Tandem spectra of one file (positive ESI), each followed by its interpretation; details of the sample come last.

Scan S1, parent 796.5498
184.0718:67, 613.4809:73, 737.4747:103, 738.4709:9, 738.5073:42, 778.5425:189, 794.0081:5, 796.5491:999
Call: Best ion formula, uncertain: C44H79NO9P+. Confidence 0.58. RT = 261 s.
Assigned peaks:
184.0718 C5H15NO4P+
737.4747 C41H70O9P+ (C3H9N lost)
738.4709 C40H69NO9P+ (C4H10 lost)
738.5073 C41H73NO8P+ (C3H6O lost)
796.5491 C44H79NO9P+ precursor

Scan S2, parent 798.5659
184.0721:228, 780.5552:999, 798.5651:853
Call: Ion C44H81NO9P+, likely [M+H]+ of C44H80NO9P; structure open. Confidence 0.73. RT = 281 s.
Assigned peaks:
184.0721 C5H15NO4P+
780.5552 C44H79NO8P+ (H2O lost)
798.5651 C44H81NO9P+ precursor

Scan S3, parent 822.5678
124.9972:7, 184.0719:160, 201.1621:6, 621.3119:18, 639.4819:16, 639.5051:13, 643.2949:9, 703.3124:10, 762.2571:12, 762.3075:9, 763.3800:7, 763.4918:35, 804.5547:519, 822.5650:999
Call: Likely the lipid PC 38:6;O (C46H80NO9P, [M+H]+). Confidence 0.82. RT = 282 s.
Assigned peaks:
184.0719 C5H15NO4P+
763.4918 C43H72O9P+ (C3H9N lost)
804.5547 C46H79NO8P+ (H2O lost)
822.5650 C46H81NO9P+ precursor

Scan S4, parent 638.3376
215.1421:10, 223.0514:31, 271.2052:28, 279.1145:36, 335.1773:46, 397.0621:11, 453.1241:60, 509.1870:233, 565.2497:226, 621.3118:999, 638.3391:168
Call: Best ion formula, uncertain: C33H54NO7P2+. Confidence 0.59. RT = 291 s.
Assigned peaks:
453.1241 C21H27O7P2+
509.1870 C25H35O7P2+
565.2497 C29H43O7P2+ (C4H11N lost)
621.3118 C33H51O7P2+ (NH3 lost)
638.3391 C33H54NO7P2+ precursor
Ranked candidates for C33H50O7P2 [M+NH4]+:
0.39 CC(C)(C)c1ccc(OP2OCC3(CO2)COP(=O)(Oc2ccc(C(C)(C)C)cc2C(C)(C)C)OC3)c(C(C)(C)C)c1
0.61 none of these

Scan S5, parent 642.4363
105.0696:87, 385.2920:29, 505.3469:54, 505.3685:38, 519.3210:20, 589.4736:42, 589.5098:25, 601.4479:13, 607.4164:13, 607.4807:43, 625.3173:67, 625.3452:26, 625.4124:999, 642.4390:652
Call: Best ion formula, uncertain: C38H60NO7+. Confidence 0.51. RT = 298 s.
Assigned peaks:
105.0696 C8H9+
625.4124 C38H57O7+ (NH3 lost)
642.4390 C38H60NO7+ precursor
Ranked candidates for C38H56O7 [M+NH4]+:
0.10 CCCCCCCCCCCCCCCC(=O)OCC(O)C1OC(c2ccc(C)cc2)OC2COC(c3ccc(C)cc3)OC21 (in silico)
0.90 none of these

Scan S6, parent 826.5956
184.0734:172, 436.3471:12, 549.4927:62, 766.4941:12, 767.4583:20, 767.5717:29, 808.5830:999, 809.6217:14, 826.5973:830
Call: Tentatively the lipid PC 38:4;O (C46H84NO9P, [M+H]+). A better scan would help confirm this. Confidence 0.69. RT = 314 s.
Assigned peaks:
184.0734 C5H15NO4P+
808.5830 C46H83NO8P+ (H2O lost)
826.5973 C46H85NO9P+ precursor

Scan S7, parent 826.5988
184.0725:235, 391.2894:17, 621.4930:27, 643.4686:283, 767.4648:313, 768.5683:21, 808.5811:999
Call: Tentatively the lipid PC 38:4;O (C46H84NO9P, [M+H]+). A better scan would help confirm this. Confidence 0.64. RT = 325 s.
Assigned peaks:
184.0725 C5H15NO4P+
643.4686 C36H68O7P+
808.5811 C46H83NO8P+ (H2O lost)

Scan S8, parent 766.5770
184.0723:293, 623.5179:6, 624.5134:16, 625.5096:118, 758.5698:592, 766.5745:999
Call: The ion is C44H81NO7P+. RT = 369 s

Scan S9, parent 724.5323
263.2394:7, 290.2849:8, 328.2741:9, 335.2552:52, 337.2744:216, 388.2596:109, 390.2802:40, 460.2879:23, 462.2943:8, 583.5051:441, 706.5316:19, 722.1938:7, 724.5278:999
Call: Tentatively the lipid PE O-36:5 (C41H74NO7P, [M+H]+). Confidence 0.61. RT = 381 s.
Assigned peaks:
335.2552 C21H35O3+
337.2744 C21H37O3+
388.2596 C20H39NO4P+
390.2802 C27H36NO+
583.5051 C39H67O3+
724.5278 C41H75NO7P+ precursor

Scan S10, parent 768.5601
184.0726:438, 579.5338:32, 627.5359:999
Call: Best ion formula, uncertain: C43H79NO8P+. A better scan would help confirm this. Confidence 0.79. RT = 404 s.
Assigned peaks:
184.0726 C5H15NO4P+
627.5359 C41H71O4+

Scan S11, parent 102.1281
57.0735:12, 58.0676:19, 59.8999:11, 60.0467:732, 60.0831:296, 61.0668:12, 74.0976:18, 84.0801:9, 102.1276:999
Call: Best ion formula, uncertain: C6H16N+. RT = 438 s

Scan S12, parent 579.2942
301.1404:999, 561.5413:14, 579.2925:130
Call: Best ion formula, uncertain: C32H44NaO8+. Confidence 0.84. RT = 464 s.
Assigned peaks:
301.1404 C16H22NaO4+
579.2925 C32H44NaO8+ precursor

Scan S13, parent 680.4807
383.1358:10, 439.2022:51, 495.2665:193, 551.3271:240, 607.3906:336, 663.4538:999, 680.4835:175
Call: [M+NH4]+ of C42H63O4P; best candidate, uncertain: Tris(2,4-di-tert-butylphenyl)phosphate, CC(C)(C)c1ccc(OP(=O)(Oc2ccc(C(C)(C)C)cc2C(C)(C)C)Oc2ccc(C(C)(C)C)cc2C(C)(C)C)c(C(C)(C)C)c1. Confidence 0.50. RT = 474 s.
Assigned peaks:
439.2022 C26H32O4P+
495.2665 C30H40O4P+
551.3271 C34H48O4P+
607.3906 C38H56O4P+ (C4H11N lost)
663.4538 C42H64O4P+ (NH3 lost)
680.4835 C42H67NO4P+ precursor
Ranked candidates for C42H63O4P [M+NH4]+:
0.50 Tris(2,4-di-tert-butylphenyl)phosphate, CC(C)(C)c1ccc(OP(=O)(Oc2ccc(C(C)(C)C)cc2C(C)(C)C)Oc2ccc(C(C)(C)C)cc2C(C)(C)C)c(C(C)(C)C)c1
0.04 tris(3,5-ditert-butylphenyl) phosphate, CC(C)(C)c1cc(OP(=O)(Oc2cc(C(C)(C)C)cc(C(C)(C)C)c2)Oc2cc(C(C)(C)C)cc(C(C)(C)C)c2)cc(C(C)(C)C)c1
0.46 none of these

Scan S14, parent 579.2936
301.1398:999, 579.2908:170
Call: Best ion formula, uncertain: C32H44NaO8+. A better scan would help confirm this. Confidence 0.80. RT = 497 s.
Assigned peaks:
301.1398 C16H22NaO4+
579.2908 C32H44NaO8+ precursor

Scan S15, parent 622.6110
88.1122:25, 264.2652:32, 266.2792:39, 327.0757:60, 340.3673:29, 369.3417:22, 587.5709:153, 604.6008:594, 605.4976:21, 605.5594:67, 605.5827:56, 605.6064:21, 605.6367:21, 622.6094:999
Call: Likely the lipid Cer 40:1;O2 (C40H79NO3, [M+H]+). Confidence 0.73. RT = 497 s.
Assigned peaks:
88.1122 C5H14N+
587.5709 C40H75O2+ (H2O + NH3 lost)
604.6008 C40H78NO2+ (H2O lost)
605.5827 C40H77O3+ (NH3 lost)
622.6094 C40H80NO3+ precursor

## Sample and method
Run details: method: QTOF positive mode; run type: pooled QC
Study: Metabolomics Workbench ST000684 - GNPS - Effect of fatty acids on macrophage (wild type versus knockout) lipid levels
Keywords: Metabolomics Workbench, ST000684, MS analysis
MassIVE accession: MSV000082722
